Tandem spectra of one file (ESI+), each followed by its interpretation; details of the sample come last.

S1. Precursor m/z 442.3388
++++ [above 60% of base peak]: 117.0910 [C6H13O2+]. +++ [25-60%]: 175.1332 [C9H19O3+]. ++ [5-25%]: 233.1744 [C12H25O4+] 425.3106 [C21H45O8+] 115.0753 [C6H11O2+] 286.1324 229.1544 219.1726. + [below 5%]: 442.3376 [C21H48NO8+ (precursor)] 251.1863 140.0681 86.0964 99.0809 111.0805 389.2331 141.0914 153.0907 93.0699.
[M+NH4]+ of C21H44O8, probably PPG (7), CC(O)COC(C)COC(C)COC(C)COC(C)COC(C)COC(C)CO. Class: Organooxygen compounds. RT 8.7 min.
Structure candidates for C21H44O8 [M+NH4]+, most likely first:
PPG (7), CC(O)COC(C)COC(C)COC(C)COC(C)COC(C)COC(C)CO (0.74)
CC(O)COCC(C)OCC(C)OCC(C)OCC(C)OCC(C)OCC(C)O (0.04)
other (0.22)

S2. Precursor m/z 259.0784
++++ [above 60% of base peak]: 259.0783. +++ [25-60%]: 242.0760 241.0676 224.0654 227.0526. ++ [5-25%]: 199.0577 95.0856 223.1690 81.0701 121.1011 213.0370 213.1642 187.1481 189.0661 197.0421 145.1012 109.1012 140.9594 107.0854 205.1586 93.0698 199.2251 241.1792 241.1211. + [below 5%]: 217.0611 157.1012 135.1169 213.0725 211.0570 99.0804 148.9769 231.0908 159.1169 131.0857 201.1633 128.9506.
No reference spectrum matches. Candidate ion formulas, none certain: C15H15O2S+ (score 0.75, explains 77%); C9H16NaO7+ (score 0.25, explains 73%). Assuming C15H15O2S+: fragments: 241.0676 C15H13OS+, 227.0526 C14H11OS+, 213.0725 C14H13S+, 213.0370 C13H9OS+, 211.0570 C14H11S+, 199.0577 C13H11S+, 197.0421 C13H9S+, 159.1169 C12H15+, 157.1012 C12H13+, 145.1012 C11H13+, 131.0857 C10H11+, 107.0854 C8H11+, 95.0856 C7H11+, 93.0698 C7H9+, 81.0701 C6H9+. Mass differences fit H2O to 241.0676, CH4O to 227.0526, C2H6O to 213.0370, C2H4O2 to 199.0577. RT 8.7 min.

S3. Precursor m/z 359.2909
++++ [above 60% of base peak]: 115.0866 [C5H11N2O+]. ++ [5-25%]: 341.2801 [C19H37N2O3+] 323.2691 [C19H35N2O2+] 116.0706 [C5H10NO2+] 359.2912 [C19H39N2O4+ (precursor)]. + [below 5%]: 305.2580 141.0657 133.0971.
[M+H]+ of C19H38N2O4; probably 3-hydroxytetradecanoyl ornithine, CCCCCCCCCCCC(O)CC(=O)NC(CCCN)C(=O)O or a near isomer. Class: Carboxylic acids and derivatives. RT 8.5 min.
Structure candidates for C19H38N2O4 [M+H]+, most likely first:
3-hydroxytetradecanoyl ornithine, CCCCCCCCCCCC(O)CC(=O)NC(CCCN)C(=O)O (0.72)
other (0.28)

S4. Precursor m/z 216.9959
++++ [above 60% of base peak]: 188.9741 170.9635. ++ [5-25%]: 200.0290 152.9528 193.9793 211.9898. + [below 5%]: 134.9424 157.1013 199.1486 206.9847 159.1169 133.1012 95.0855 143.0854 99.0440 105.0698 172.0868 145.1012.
Reads as inorganic or metal-containing ion. RT 8.5 min.

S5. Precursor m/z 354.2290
++++ [above 60% of base peak]: 219.1746 [C15H23O+] 136.0619 [C5H6N5+]. ++ [5-25%]: 354.2305 [C20H28N5O+ (precursor)]. + [below 5%]: 203.1432.
Ion C20H28N5O+, likely [M+H]+ of C20H27N5O; structure open. Class: Imidazopyrimidines. RT 8.6 min.

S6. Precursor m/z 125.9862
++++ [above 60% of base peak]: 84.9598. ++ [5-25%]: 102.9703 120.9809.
Reads as calcium adduct ion (CaC3H4NO2+). RT 8.7 min.

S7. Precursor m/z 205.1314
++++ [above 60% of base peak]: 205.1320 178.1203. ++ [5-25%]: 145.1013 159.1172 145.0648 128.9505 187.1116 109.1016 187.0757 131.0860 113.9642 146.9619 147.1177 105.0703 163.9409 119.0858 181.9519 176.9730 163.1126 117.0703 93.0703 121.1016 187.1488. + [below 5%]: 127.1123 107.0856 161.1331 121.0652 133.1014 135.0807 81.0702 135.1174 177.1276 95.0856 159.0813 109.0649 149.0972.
Ion formula probably C10H18N2NaO+. Another ion of the same compound would help confirm this. RT 8.6 min.

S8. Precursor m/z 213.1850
++++ [above 60% of base peak]: 121.1011 95.0856 [C7H11+] 109.1012 [C8H13+] 81.0701 [C6H9+] 177.1638 [C13H21+]. +++ [25-60%]: 135.1168 [C10H15+] 107.0855 [C8H11+] 93.0698 [C7H9+] 213.1854 [C13H25O2+ (precursor)] 123.1169 [C9H15+] 153.1275 [C10H17O+] 195.1370 195.1740 [C13H23O+] 149.1326 [C11H17+] 113.0596 [C6H9O2+] 137.1323 [C10H17+]. ++ [5-25%]: 83.0857 [C6H11+] 167.1069 97.0647 [C6H9O+] 177.1276 195.1010 85.0649 [C5H9O+] 88.0757 125.0960 [C8H13O+] 79.0543 [C6H7+] 111.0802 [C7H11O+] 167.1427 [C11H19O+] 99.0805 [C6H11O+] 97.1012 [C7H13+] 149.0961 135.0810 139.1118 [C9H15O+] 157.1016 159.1171 177.0913 137.0965.
Ion C13H25O2+, likely [M+H]+ of C13H24O2; structure open. RT 8.5 min.

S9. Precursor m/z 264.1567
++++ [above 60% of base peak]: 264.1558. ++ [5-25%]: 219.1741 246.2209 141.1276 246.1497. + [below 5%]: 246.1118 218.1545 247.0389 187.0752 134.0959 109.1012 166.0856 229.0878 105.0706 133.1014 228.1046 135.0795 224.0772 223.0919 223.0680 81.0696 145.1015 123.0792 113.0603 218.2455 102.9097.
Composition C13H23NNaO3+; not identified further. Another ion of the same compound would help confirm this. RT 8.6 min.

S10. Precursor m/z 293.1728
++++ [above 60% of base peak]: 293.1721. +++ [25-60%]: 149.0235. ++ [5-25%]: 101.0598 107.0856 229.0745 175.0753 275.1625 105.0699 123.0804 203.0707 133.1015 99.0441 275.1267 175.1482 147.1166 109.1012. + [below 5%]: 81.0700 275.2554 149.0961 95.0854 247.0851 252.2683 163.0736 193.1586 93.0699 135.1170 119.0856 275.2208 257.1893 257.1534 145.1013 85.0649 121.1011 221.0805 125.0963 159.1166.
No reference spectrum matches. No confident formula. Mass differences fit H2O to 275.1625. Low-mass fragments fit 159.1166 C12H15+, 147.1166 C11H15+, 135.1170 C10H15+, 125.0963 C8H13O+, 121.1011 C9H13+, 109.1012 C8H13+, 107.0856 C8H11+, 105.0699 C8H9+, 95.0854 C7H11+, 93.0699 C7H9+, 81.0700 C6H9+. RT 8.5 min.

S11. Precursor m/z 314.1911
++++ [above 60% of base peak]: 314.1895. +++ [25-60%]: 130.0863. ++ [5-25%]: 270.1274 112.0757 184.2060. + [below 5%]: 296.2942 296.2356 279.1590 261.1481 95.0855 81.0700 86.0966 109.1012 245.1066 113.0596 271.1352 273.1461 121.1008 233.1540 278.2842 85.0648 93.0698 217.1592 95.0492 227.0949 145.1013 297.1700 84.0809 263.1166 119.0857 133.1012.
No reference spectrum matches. No confident formula. Low-mass fragments fit 109.1012 C8H13+, 95.0855 C7H11+, 86.0966 C5H12N+, 81.0700 C6H9+. RT 8.5 min.

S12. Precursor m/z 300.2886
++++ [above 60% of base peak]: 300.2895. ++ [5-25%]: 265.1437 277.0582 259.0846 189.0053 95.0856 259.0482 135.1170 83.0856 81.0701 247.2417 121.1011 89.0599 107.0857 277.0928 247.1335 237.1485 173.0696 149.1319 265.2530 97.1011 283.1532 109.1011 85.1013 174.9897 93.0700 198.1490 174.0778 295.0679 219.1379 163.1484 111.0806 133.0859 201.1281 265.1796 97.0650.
Ion formula probably C18H38NO2+. A better scan would help confirm this. RT 8.5 min.

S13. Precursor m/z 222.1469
++++ [above 60% of base peak]: 222.1473 [C11H21NNaO2+ (precursor)]. +++ [25-60%]: 134.0964 [C9H12N+]. ++ [5-25%]: 176.1432 145.0649 106.0652 [C7H8N+] 204.1022. + [below 5%]: 119.0490 178.1227 163.0388 194.1542 149.0229 159.1173 120.0808 91.0544.
Ion formula probably C11H21NNaO2+. Another ion of the same compound would help confirm this. RT 8.6 min.

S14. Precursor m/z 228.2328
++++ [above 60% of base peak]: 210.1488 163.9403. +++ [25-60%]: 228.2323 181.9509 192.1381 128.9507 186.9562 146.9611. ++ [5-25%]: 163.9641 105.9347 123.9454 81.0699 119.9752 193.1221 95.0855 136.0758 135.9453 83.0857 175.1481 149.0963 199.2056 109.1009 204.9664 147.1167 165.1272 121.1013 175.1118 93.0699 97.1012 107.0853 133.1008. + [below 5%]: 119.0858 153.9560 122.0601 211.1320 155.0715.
Ion formula probably C14H30NO+. This spectrum alone may not be enough to confirm it. Much of the strong signal is not assigned to this ion. RT 8.6 min.

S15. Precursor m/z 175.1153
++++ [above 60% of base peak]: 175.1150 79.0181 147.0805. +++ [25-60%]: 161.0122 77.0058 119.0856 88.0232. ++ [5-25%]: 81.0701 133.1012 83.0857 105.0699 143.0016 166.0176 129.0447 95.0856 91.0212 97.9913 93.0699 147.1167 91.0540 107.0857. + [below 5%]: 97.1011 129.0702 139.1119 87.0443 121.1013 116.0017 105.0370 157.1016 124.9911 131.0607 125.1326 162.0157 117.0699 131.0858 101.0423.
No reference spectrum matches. No confident formula. Low-mass fragments fit 97.1011 C7H13+, 83.0857 C6H11+. RT 8.6 min.
